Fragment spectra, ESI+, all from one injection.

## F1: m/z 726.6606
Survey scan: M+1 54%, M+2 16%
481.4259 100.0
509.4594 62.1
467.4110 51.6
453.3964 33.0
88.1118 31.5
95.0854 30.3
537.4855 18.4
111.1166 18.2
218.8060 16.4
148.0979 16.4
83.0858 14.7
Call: Ion formula C44H88NO6+; adduct and structure open. RT = 20.1 min Energy setting: 30.

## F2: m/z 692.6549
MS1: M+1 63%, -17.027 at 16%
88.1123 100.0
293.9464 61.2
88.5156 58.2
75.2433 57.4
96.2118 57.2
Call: Ion formula C44H86NO4+; adduct and structure open. This scan alone may not settle the call. Much of the strong signal is not assigned to this ion. RT = 20.2 min Energy setting: 30.

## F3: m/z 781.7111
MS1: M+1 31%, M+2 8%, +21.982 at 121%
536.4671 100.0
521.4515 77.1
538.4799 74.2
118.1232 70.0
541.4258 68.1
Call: Best ion formula, uncertain: C48H94NO6+. The selected precursor is its M+1 isotope peak. RT = 20.2 min Energy setting: 30.

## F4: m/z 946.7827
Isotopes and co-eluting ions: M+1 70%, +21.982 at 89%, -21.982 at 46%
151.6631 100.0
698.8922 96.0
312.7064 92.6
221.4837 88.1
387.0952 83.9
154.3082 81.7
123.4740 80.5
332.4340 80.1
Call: Best ion formula, uncertain: C59H105NNaO6+. Another ion of the same compound would help confirm this. Much of the strong signal is not assigned to this ion. RT = 20.2 min Energy setting: 30.

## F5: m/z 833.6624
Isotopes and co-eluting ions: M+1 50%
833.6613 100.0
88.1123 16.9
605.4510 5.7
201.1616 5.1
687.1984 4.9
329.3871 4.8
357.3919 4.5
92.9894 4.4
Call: Ion formula C52H90NaO6+; adduct and structure open. Another ion of the same compound would help confirm this. RT = 20.2 min Energy setting: 30.

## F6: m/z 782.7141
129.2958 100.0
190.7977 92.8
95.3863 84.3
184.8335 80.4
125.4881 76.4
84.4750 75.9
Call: Best ion formula, uncertain: C48H94NO6+. The selected precursor is its M+2 isotope peak. RT = 20.2 min Energy setting: 30.

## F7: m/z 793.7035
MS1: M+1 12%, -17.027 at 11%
535.4616 100.0
536.4634 55.2
507.4320 54.1
549.4786 52.2
550.4821 51.9 C34H64NO4+
534.4602 44.2
508.4357 41.0 C31H58NO4+
95.0854 39.9 C7H11+
121.1008 36.9 C9H13+
135.1168 36.5 C10H15+
109.1012 32.0 C8H13+
548.4747 29.7
83.0856 28.3 C6H11+
506.4276 26.8
97.1012 23.1 C7H13+
136.1204 19.0
149.1328 17.4 C11H17+
522.4528 16.0
Call: Best ion formula, uncertain: C48H93N2O6+. Another ion of the same compound would help confirm this. RT = 20.2 min Energy setting: 30.

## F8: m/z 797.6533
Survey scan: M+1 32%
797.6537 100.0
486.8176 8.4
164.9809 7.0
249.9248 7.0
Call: Best ion formula, uncertain: C49H88NaO6+. The selected precursor is its M+2 isotope peak. RT = 20.2 min Energy setting: 30.

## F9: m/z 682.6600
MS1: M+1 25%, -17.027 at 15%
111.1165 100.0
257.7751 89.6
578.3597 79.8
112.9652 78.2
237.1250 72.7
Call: Best ion formula, uncertain: C43H86NO4+. The selected precursor is its M+2 isotope peak. RT = 20.3 min Energy setting: 30.

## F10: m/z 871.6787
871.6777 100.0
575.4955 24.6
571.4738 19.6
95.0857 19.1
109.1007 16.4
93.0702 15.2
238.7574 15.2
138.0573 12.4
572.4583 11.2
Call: Best ion formula, uncertain: C55H92NaO6+. Another ion of the same compound would help confirm this. The spectrum may be mixed. RT = 20.3 min Energy setting: 30.

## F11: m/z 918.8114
599.5029 100.0
131.0854 45.1 C10H11+
119.0853 41.0 C9H11+
201.1636 38.7 C15H21+
121.1010 36.5 C9H13+
117.0696 34.1 C9H9+
133.1010 32.5 C10H13+
107.0852 31.8 C8H11+
145.1007 31.8 C11H13+
105.0696 30.6 C8H9+
109.1012 30.2 C8H13+
313.2738 27.4 C19H37O3+
173.1320 25.3 C13H17+
159.1169 22.6 C12H15+
135.1168 22.5 C10H15+
339.2888 22.3 C21H39O3+
161.1323 21.5 C12H17+
597.4903 20.4
Call: Ion formula C57H108NO7+; adduct and structure open. Likely class: Glycerolipids. This scan alone may not settle the call. The spectrum may be mixed. RT = 20.3 min Energy setting: 30.

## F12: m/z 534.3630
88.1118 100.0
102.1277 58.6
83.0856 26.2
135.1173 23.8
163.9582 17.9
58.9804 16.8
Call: Tentative formulas, best first: C27H52NO9+ 0.45. By mass alone: 102.1277 C6H16N+, 88.1118 C5H14N+, 83.0856 C6H11+. RT = 20.6 min Energy setting: 30.

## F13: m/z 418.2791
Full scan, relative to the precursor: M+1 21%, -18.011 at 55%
88.1120 100.0 C5H14N+
102.1279 34.6 C6H16N+
74.5623 14.5
62.8173 13.4
91.3668 12.7
187.6088 12.2
79.5380 11.8
102.7362 11.8
Call: Best ion formula, uncertain: C21H40NO7+. Another ion of the same compound would help confirm this. RT = 20.6 min Energy setting: 30.

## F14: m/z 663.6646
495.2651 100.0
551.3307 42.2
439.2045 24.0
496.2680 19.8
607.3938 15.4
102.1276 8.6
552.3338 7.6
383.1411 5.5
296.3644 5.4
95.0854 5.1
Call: By mass alone: 102.1276 C6H16N+, 95.0854 C7H11+. The spectrum may be mixed. RT = 20.6 min Energy setting: 30.

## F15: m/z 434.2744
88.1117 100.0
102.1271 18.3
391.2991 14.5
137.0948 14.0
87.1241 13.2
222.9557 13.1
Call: By mass alone: 102.1271 C6H16N+, 88.1117 C5H14N+. The spectrum may be mixed. RT = 20.7 min Energy setting: 30.

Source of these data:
Source: Caenorhabditis elegans
Mass spectrometer: Thermo Orbitrap ID-X Tribrid
Method: positive mode lipidomics, C18
Material: whole worms (day 1 adults)
Medium: NGM plates with OP50, 51 mM NaCl
Genotype: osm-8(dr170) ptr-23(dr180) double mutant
Time: day 1 adult
Run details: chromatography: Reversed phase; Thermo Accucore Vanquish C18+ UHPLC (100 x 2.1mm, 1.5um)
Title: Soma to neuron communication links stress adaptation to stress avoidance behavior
